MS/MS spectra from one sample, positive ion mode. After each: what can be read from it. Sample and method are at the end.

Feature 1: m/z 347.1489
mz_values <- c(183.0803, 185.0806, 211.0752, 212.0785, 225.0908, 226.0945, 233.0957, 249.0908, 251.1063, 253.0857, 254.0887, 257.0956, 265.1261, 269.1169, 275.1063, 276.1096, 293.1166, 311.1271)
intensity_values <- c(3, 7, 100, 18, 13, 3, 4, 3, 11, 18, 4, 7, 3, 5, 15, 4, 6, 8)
label <- c(NA, "C9H13O4+", "C14H11O2+", NA, "C15H13O2+", NA, NA, NA, "C17H15O2+", "C16H13O3+", NA, "C19H13O+", NA, "C17H17O3+", "C19H15O2+", NA, "C19H17O3+", "C19H19O4+")
Assignment: Tentatively Oc1ccc2cc1-c1cc(ccc1O)CC(O)C(O)CC(O)C(O)C2 or a related isomer (C19H22O6, [M+H]+). Confidence 0.51. tR 2.0 min.
Possible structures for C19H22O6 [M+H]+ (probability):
- Oc1ccc2cc1-c1cc(ccc1O)CC(O)C(O)CC(O)C(O)C2: 35%
- Oc1ccc2cc1-c1cc(ccc1O)CC(O)C(O)C(O)CC(O)C2: 11%
- not listed: 54%

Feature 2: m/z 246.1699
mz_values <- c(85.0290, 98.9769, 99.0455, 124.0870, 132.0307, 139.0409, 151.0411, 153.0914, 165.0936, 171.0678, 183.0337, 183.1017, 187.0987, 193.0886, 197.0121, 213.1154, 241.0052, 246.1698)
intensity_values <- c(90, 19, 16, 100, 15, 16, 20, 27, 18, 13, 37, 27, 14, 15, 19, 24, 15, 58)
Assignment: Tentative composition C12H24NO4+. tR 1.7 min.

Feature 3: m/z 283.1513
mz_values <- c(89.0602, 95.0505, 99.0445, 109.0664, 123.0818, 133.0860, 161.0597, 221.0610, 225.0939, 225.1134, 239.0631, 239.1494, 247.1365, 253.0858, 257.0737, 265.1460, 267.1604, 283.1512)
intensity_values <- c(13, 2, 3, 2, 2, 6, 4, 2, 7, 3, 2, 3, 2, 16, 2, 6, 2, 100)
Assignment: Tentative composition C13H24NaO5+. tR 1.7 min.

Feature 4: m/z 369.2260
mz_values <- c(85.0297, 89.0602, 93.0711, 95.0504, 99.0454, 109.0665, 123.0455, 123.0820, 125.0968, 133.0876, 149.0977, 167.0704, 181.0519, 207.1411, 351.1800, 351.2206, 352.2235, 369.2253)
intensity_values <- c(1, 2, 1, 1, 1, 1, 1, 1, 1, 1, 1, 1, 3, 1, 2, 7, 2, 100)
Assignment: Tentative composition C18H34NaO6+. This scan alone may not settle the call. tR 2.2 min.

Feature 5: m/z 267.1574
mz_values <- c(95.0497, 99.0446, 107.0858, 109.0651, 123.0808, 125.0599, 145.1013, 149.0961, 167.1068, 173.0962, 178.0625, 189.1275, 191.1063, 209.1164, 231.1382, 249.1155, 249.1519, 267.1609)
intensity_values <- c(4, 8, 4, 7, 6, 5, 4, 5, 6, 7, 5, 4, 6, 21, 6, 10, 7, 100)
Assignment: Small ions: 145.1013 C11H13+, 125.0599 C7H9O2+, 109.0651 C7H9O+, 107.0858 C8H11+, 99.0446 C5H7O2+. No formula scored well. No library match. tR 2.1 min.

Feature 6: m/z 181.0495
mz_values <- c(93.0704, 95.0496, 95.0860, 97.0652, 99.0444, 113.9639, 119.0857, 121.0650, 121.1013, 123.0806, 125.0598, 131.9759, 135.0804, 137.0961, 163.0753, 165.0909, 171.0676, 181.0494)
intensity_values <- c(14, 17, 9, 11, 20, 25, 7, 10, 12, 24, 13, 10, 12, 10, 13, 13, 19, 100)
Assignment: Ion formula C9H9O4+; adduct and structure open. tR 2.1 min.

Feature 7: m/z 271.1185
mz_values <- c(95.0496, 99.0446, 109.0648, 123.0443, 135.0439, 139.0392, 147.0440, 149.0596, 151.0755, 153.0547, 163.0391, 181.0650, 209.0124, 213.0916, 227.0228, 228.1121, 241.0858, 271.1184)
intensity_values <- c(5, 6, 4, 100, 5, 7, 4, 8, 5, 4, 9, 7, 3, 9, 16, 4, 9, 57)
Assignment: Small ions: 139.0392 C7H7O3+, 123.0443 C7H7O2+, 99.0446 C5H7O2+. Tentative formulas, best first: C14H15N4O2+ (69% of fragment height). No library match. tR 1.7 min.

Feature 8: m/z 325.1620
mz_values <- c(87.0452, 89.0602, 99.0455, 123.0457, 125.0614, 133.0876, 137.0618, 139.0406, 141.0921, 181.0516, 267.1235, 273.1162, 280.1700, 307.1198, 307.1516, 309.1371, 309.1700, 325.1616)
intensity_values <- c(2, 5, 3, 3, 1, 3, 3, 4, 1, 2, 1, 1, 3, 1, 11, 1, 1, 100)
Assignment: Ion C15H26NaO6+, likely [M+Na]+ of C15H26O6; structure open. tR 1.7 min.

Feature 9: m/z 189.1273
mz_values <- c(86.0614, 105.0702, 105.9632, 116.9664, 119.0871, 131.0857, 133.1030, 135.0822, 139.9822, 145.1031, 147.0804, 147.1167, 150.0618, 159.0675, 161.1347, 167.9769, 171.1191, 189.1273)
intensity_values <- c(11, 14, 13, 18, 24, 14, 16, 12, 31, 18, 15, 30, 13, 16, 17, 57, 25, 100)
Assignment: Ion formula C13H17O+; adduct and structure open. This scan alone may not settle the call. tR 2.0 min.

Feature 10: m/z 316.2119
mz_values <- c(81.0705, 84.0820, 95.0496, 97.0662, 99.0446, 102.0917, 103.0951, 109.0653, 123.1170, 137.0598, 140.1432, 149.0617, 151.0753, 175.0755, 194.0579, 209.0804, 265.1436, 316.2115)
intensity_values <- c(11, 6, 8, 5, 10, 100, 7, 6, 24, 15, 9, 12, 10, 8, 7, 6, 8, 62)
label <- c("C6H9+", NA, "C6H7O+", NA, "C5H7O2+", "C5H12NO+", NA, "C7H9O+", "C9H15+", "C8H9O2+", "C9H18N+", NA, "C9H11O2+", NA, NA, NA, NA, "precursor")
Assignment: Tentative composition C16H30NO5+. Confidence 0.81. tR 2.1 min.

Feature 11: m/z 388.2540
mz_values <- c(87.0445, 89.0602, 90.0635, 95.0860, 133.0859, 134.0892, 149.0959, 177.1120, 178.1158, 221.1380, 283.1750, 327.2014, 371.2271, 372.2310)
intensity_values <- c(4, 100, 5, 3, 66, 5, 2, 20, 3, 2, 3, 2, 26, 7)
label <- c("C4H7O2+", "C4H9O2+ (*CCOCCO)", NA, NA, "C6H13O3+ (*CCOCCOCCO)", NA, NA, "C8H17O4+ (*CCOCCOCCOCCO)", NA, NA, NA, NA, "C16H35O9+", NA)
Assignment: Likely Octaethylene glycol, OCCOCCOCCOCCOCCOCCOCCOCCO (C16H34O9, [M+NH4]+). Class: Organooxygen compounds. Confidence 0.90. tR 2.0 min.
Possible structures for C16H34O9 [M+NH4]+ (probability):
- Octaethylene glycol, OCCOCCOCCOCCOCCOCCOCCOCCO: 90%
- not listed: 10%

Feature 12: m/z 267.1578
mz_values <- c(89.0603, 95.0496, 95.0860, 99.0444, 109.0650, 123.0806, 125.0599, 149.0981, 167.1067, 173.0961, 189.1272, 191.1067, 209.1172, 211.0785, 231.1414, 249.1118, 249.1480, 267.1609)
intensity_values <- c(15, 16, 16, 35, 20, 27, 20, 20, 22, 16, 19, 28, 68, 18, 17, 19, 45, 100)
label <- c(NA, "C6H7O+", "C7H11+", "C5H7O2+", "C7H9O+", NA, "C7H9O2+", NA, "C10H15O2+", "C12H13O+", "C13H17O+", "C12H15O2+", "C12H17O3+", NA, NA, NA, "C15H21O3+", "precursor")
Assignment: Ion C15H23O4+, likely [M+H]+ of C15H22O4; structure open. Confidence 0.79. tR 2.0 min.

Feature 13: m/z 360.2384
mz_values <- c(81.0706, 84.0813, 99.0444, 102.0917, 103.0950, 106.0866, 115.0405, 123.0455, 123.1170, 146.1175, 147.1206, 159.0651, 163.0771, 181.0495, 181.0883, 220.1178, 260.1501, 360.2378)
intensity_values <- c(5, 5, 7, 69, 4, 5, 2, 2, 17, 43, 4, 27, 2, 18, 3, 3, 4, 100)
label <- c("C6H9+", "C5H10N+", "C5H7O2+", "C5H12NO+", NA, "C4H12NO2+", NA, NA, "C9H15+", "C7H16NO2+", NA, "C7H11O4+", NA, "C9H9O4+", NA, "C9H18NO5+", "C12H22NO5+", "precursor")
Assignment: Ion C18H34NO6+, likely [M+H]+ of C18H33NO6; structure open. This scan alone may not settle the call. Confidence 0.89. tR 2.1 min.

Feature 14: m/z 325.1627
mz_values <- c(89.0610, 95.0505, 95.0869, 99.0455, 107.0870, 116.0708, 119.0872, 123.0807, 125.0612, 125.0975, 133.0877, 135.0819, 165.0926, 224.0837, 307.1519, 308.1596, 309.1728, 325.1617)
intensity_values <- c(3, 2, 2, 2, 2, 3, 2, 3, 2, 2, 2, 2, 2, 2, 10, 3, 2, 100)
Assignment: Ion formula C15H26NaO6+; adduct and structure open. This scan alone may not settle the call. tR 2.0 min.

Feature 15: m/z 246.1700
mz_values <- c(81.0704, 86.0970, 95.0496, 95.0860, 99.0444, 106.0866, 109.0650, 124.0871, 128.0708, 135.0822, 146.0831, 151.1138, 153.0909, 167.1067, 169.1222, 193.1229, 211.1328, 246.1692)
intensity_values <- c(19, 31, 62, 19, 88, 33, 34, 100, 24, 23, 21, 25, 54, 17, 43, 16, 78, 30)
label <- c("C6H9+", NA, "C6H7O+", "C7H11+", "C5H7O2+", NA, "C7H9O+", NA, NA, NA, NA, NA, "C9H13O2+", "C10H15O2+", "C10H17O2+", "C12H17O2+", "C12H19O3+", "precursor")
Assignment: Ion formula C12H24NO4+; adduct and structure open. Confidence 1.00. tR 2.0 min.

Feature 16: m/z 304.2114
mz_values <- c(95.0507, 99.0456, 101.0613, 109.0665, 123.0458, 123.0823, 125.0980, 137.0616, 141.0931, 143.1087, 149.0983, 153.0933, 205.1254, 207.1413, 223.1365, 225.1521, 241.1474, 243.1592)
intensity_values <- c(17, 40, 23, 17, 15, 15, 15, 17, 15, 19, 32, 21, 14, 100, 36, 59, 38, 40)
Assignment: Tentative composition C15H30NO5+. This scan alone may not settle the call. Some main peaks are unassigned, so the spectrum may be mixed. tR 2.1 min.

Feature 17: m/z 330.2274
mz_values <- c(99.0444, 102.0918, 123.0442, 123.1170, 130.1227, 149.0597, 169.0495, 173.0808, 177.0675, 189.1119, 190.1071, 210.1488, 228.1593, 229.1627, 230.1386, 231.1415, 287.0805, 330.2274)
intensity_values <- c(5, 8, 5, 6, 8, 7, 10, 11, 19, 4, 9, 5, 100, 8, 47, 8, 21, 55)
label <- c("C5H7O2+", "C5H12NO+", "C7H7O2+", "C9H15+", "C7H16NO+", "C9H9O2+", "C8H9O4+", "C8H13O4+", NA, "C9H17O4+", "C8H16NO4+", "C12H20NO2+", "C12H22NO3+", NA, "C11H20NO4+", NA, NA, "precursor")
Assignment: Ion C17H32NO5+, likely [M+H]+ of C17H31NO5; structure open. This scan alone may not settle the call. Confidence 0.74. tR 2.0 min.
Possible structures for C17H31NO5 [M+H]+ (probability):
- CCOC(=O)CCC(=O)OCCN1C(C)(C)CC(O)CC1(C)C (in silico): 11%
- CCOC(=O)CCC(=O)OC(C)N1C(C)(C)CC(O)CC1(C)C: 6%
- not listed: 83%

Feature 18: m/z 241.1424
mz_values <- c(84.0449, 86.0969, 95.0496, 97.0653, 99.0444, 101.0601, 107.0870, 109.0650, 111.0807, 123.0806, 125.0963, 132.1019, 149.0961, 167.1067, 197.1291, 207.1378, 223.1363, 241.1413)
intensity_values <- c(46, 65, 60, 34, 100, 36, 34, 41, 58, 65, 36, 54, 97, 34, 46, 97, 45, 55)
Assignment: Small ions: 132.1019 C6H14NO2+, 111.0807 C7H11O+, 109.0650 C7H9O+, 101.0601 C5H9O2+, 99.0444 C5H7O2+, 97.0653 C6H9O+, 95.0496 C6H7O+, 86.0969 C5H12N+. No formula scored well. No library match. tR 2.0 min.

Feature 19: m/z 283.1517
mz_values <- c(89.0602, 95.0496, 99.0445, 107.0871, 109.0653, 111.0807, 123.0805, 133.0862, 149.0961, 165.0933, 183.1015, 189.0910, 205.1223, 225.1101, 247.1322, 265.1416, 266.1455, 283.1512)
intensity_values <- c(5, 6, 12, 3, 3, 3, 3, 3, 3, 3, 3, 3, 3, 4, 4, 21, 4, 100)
label <- c("C4H9O2+", "C6H7O+", "C5H7O2+", NA, "C7H9O+", "C7H11O+", NA, "C6H13O3+", "C10H13O+", NA, "C10H15O3+", NA, "C13H17O2+", "C10H18NaO4+", NA, "C13H22NaO4+", NA, "precursor")
Assignment: Ion C13H24NaO5+, likely [M+Na]+ of C13H24O5; structure open. This scan alone may not settle the call. Confidence 0.76. tR 1.9 min.

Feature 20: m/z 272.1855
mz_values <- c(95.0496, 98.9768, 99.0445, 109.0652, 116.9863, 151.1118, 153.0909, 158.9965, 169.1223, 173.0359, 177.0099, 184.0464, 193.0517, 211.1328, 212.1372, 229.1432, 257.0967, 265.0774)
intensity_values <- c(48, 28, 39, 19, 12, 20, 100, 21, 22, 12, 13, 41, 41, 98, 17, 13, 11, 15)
label <- c("C6H7O+", NA, "C5H7O2+", "C7H9O+", NA, "C10H15O+", "C9H13O2+", NA, "C10H17O2+", NA, NA, NA, NA, "C12H19O3+", NA, "C12H21O4+", NA, NA)
Assignment: Ion C14H26NO4+, likely [M+NH4]+ of C14H22O4; structure open. Confidence 0.76. tR 1.9 min.
Possible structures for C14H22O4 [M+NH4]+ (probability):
- tetradecane-2,4,11,13-tetrone, CC(=O)CC(=O)CCCCCCC(=O)CC(C)=O: 13%
- not listed: 87%

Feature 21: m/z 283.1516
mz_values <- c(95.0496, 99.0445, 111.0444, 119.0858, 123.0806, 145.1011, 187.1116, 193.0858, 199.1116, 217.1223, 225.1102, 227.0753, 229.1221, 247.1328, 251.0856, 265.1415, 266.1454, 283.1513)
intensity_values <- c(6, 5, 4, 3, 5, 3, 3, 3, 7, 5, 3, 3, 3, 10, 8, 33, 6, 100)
label <- c("C6H7O+", "C5H7O2+", "C6H7O2+", "C9H11+", NA, "C11H13+", "C13H15O+", NA, NA, NA, "C10H18NaO4+", NA, NA, NA, NA, "C13H22NaO4+", NA, "precursor")
Assignment: Tentative composition C13H24NaO5+. This scan alone may not settle the call. Confidence 0.81. tR 2.1 min.

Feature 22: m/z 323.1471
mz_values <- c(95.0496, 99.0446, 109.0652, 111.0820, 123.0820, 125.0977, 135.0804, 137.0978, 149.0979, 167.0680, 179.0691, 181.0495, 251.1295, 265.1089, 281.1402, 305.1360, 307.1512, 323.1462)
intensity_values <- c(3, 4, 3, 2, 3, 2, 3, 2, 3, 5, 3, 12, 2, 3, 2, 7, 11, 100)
label <- c("C6H7O+", "C5H7O2+", "C7H9O+", NA, NA, NA, NA, NA, NA, "C7H12NaO3+", "C8H12NaO3+", "C9H9O4+", NA, NA, NA, "C15H22NaO5+", NA, "precursor")
Assignment: Tentative composition C15H24NaO6+. This scan alone may not settle the call. Confidence 0.87. tR 2.1 min.

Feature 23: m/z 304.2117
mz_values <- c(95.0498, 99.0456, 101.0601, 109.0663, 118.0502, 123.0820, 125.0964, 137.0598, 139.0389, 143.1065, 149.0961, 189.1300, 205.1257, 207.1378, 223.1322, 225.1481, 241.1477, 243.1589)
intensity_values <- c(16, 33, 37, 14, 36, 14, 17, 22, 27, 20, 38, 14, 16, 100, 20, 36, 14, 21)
label <- c("C6H7O+", NA, "C5H9O2+", NA, NA, NA, NA, "C8H9O2+", "C7H7O3+", "C8H15O2+", "C10H13O+", NA, NA, "C13H19O2+", NA, "C13H21O3+", NA, "C13H23O4+")
Assignment: Tentative composition C15H30NO5+. This scan alone may not settle the call. Confidence 0.80. tR 2.0 min.

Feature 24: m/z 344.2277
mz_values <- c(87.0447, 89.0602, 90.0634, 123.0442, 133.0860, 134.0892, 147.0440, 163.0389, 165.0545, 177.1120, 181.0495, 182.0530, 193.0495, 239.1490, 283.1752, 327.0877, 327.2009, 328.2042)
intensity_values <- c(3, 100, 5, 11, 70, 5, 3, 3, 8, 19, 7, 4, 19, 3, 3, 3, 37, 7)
label <- c(NA, "C4H9O2+ (*CCOCCO)", NA, "C7H7O2+", "C6H13O3+ (*CCOCCOCCO)", NA, NA, NA, "C9H9O3+", "C8H17O4+ (*CCOCCOCCOCCO)", NA, NA, NA, NA, NA, NA, "C14H31O8+", NA)
Assignment: Likely heptaethylene glycol, OCCOCCOCCOCCOCCOCCOCCO (C14H30O8, [M+NH4]+). Confidence 0.80. tR 1.8 min.
Possible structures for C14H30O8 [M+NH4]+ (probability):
- heptaethylene glycol, OCCOCCOCCOCCOCCOCCOCCO: 80%
- not listed: 20%

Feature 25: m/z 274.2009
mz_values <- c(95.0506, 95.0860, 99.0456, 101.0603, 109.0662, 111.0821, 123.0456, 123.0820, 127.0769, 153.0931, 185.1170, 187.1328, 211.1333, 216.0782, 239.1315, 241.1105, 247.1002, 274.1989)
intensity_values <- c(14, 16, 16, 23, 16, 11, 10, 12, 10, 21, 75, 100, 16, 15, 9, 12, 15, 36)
label <- c(NA, "C7H11+", NA, "C5H9O2+", NA, NA, NA, NA, NA, NA, "C10H17O3+", "C10H19O3+", "C12H19O3+", NA, NA, NA, NA, "precursor")
Assignment: Tentative composition C14H28NO4+. Confidence 0.78. tR 1.8 min.

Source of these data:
Listed for the study as a whole: Homo sapiens, environmental samples
Instrument: Orbitrap (Q-Exactive)
Preparation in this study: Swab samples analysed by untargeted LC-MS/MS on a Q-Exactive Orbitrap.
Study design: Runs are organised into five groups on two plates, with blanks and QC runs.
This injection: material: swab
